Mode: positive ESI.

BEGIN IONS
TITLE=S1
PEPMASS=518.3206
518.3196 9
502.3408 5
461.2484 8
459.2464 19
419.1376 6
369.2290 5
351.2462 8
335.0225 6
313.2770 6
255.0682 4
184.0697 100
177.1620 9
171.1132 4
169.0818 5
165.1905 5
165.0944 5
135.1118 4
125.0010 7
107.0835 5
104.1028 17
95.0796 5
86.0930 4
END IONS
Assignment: Tentative composition C26H49NO7P+. Retention time: 408 s.
Peak assignments: m/z 107.0835 C8H11+; m/z 177.1620 C13H21+; m/z 184.0697 C9H12O4+•; m/z 459.2464 C23H40O7P+ (C3H9N lost); m/z 518.3196 precursor

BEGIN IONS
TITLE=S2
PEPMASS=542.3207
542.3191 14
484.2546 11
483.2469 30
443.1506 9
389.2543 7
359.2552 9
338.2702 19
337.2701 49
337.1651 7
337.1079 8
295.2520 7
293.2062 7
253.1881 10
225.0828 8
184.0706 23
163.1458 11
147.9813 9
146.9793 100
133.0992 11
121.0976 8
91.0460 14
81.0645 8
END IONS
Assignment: Tentative composition C28H49NO7P+. Retention time: 384 s.
Peak assignments: m/z 133.0992 C10H13+; m/z 163.1458 C12H19+; m/z 184.0706 C5H15NO4P+; m/z 253.1881 C12H30O3P+; m/z 293.2062 C18H29O3+; m/z 337.2701 C21H37O3+; m/z 359.2552 C23H35O3+ (C5H14NO4P lost); m/z 483.2469 C25H40O7P+ (C3H9N lost); m/z 484.2546 C25H41O7P+•; m/z 542.3191 precursor

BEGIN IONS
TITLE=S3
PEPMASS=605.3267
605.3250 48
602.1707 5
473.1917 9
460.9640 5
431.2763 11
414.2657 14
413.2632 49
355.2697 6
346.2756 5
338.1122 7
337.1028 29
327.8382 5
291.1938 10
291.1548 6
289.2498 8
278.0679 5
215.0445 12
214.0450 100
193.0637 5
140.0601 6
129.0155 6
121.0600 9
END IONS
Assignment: Tentative composition C29H51NO10P+. The selected precursor is its M+1 isotope peak. Retention time: 388 s.

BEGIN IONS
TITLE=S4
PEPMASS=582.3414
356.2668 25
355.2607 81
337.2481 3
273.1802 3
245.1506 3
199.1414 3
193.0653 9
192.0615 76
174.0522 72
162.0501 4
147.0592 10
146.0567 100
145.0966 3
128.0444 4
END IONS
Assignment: Likely formula C34H47NO7 ([M+H]+, ion C34H48NO7+). This scan alone may not settle the call. Retention time: 383 s.
Peak assignments: m/z 174.0522 C10H8NO2+; m/z 355.2607 C24H35O2+
Ranked candidates for C34H47NO7 [M+H]+: CC(CCC(=O)O)C1CCC2C3C(O)CC4CC(OC(=O)CC5C(=O)Nc6ccccc65)CCC4(C)C3CC(O)C12C (in silico) 0.15; none of these 0.85

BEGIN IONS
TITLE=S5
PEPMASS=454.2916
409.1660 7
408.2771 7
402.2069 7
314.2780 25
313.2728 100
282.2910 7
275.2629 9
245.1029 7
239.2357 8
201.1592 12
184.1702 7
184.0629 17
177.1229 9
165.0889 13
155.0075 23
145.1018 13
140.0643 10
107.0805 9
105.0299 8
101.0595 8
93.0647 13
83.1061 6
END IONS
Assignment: Tentative composition C21H45NO7P+. Retention time: 393 s.

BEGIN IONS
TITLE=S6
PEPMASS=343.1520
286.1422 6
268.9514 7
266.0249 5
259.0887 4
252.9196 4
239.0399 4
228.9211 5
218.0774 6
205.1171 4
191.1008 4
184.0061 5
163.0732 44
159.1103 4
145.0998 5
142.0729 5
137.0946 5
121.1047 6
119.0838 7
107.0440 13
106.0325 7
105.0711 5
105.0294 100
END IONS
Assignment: Composition C20H23O5+; not identified further. Much of the strong signal is not assigned to this ion. Retention time: 386 s.

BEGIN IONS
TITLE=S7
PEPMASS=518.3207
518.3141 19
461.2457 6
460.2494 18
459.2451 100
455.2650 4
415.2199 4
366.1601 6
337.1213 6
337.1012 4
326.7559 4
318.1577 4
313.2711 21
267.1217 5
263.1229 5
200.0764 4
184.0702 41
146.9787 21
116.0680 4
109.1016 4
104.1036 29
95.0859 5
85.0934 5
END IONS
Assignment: Likely the lipid LPC 16:0 (C24H50NO7P, [M+Na]+). Retention time: 401 s.
Peak assignments: m/z 313.2711 C19H37O3+; m/z 366.1601 C13H30NNaO7P+ (C11H20 lost); m/z 459.2451 C21H41NaO7P+ (C3H9N lost); m/z 518.3141 precursor

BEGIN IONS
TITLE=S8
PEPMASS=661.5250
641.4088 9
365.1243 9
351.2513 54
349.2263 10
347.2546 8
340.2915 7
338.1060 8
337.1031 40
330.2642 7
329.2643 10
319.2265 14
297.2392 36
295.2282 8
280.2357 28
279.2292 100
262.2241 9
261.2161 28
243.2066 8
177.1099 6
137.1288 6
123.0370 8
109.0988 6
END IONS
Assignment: Candidate ion formulas, none certain: C36H74N2O6P+, score 0.39. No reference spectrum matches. Retention time: 409 s.

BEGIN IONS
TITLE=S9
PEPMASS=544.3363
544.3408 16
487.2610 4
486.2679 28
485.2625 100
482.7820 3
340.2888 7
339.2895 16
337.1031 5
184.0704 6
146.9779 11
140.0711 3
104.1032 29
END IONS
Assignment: Composition C26H52NNaO7P+; not identified further. Retention time: 413 s.

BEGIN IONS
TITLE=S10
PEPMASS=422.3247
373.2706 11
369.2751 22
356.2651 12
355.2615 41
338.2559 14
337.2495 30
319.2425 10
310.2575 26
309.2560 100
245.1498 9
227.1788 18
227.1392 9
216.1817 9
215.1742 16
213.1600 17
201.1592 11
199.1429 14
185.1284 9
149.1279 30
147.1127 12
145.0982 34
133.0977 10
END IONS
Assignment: [M+NH4]+ of C25H40O4; a weak lead is methyl (3alpha)-3-hydroxy-12-oxocholan-24-oate, COC(=O)CCC(C)C1CCC2C3CCC4CC(O)CCC4(C)C3CC(=O)C12C or something close to it. This ion alone may not settle the call. Retention time: 413 s.
Peak assignments: m/z 213.1600 C16H21+; m/z 227.1392 C16H19O+ (C9H25NO3 lost); m/z 309.2560 C23H33+ (C2H11NO4 lost); m/z 337.2495 C24H33O+ (CH11NO3 lost); m/z 338.2559 C24H34O+•; m/z 355.2615 C24H35O2+ (CH9NO2 lost); m/z 369.2751 C25H37O2+ (2 H2O + NH3 lost); m/z 373.2706 C24H37O3+ (CH7NO lost)

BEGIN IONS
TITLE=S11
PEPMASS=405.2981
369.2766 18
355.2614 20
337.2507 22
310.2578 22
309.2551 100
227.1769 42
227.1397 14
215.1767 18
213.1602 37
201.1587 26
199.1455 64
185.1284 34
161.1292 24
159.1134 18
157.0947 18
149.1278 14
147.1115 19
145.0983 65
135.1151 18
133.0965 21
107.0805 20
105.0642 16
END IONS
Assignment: Composition C25H41O4+; not identified further. This scan alone may not settle the call. Much of the strong signal is not assigned to this ion. Retention time: 413 s.

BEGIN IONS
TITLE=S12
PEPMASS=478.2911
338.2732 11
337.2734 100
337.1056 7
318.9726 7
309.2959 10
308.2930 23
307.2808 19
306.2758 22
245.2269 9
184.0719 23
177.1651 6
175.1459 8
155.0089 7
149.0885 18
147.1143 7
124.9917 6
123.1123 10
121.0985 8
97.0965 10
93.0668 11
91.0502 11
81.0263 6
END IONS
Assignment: Composition C23H45NO7P+; not identified further. This scan alone may not settle the call. Retention time: 387 s.

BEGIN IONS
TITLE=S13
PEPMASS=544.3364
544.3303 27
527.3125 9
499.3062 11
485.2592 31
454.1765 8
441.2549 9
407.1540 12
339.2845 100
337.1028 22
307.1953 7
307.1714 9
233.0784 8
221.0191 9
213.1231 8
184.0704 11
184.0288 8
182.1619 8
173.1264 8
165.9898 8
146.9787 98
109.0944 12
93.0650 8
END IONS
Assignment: Likely the lipid LPC 20:4 (C28H50NO7P, [M+H]+). Retention time: 406 s.

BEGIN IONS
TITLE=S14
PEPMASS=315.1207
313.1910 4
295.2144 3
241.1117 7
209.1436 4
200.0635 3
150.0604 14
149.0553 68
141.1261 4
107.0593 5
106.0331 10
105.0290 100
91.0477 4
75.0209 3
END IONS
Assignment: Composition C18H19O5+; not identified further. This scan alone may not settle the call. Much of the strong signal is not assigned to this ion. Retention time: 415 s.

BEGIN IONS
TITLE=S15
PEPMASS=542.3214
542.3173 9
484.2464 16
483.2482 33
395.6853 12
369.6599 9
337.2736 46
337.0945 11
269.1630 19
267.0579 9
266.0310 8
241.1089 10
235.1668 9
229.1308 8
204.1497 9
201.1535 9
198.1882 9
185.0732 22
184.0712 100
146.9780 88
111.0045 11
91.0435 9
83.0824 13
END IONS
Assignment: A weak lead: LPC 20:5, C28H48NO7P, [M+H]+. Retention time: 385 s.
Peak assignments: m/z 184.0712 C5H15NO4P+; m/z 235.1668 C15H23O2+; m/z 337.2736 C24H35N+•; m/z 483.2482 C25H40O7P+ (C3H9N lost); m/z 542.3173 precursor

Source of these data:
Organism or sample type: Mus musculus
Mass spectrometer: maXis
Preparation in this study: Feces extracted overnight in 70:30 methanol-water, homogenized; C18 HPLC or UPLC with water-acetonitrile 0.1% formic acid gradient; Bruker maXis qTOF, positive-ion data-dependent MS/MS.
Strain: C57BL/6NHsd
Material: feces
Dataset: Letrozole Treated Mice Fecal Metabolome
